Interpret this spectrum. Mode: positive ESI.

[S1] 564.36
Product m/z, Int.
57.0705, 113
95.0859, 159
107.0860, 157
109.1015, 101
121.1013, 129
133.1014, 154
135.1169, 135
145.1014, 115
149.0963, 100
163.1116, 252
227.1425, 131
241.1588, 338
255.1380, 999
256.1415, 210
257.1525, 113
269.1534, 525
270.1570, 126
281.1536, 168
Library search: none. No confident formula. Fragments with one fitting formula: 163.1116 C11H15O+, 149.0963 C10H13O+, 145.1014 C11H13+, 109.1015 C8H13+, 107.0860 C8H11+, 95.0859 C7H11+. RT = 445 s

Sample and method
Organism: Euphorbiaceae
Instrument: Q-Exactive Plus
Preparation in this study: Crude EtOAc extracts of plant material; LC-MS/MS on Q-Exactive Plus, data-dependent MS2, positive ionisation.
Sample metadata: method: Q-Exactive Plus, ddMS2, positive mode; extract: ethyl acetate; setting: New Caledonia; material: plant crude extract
Title: New Caledonian Euphorbiaceae part2
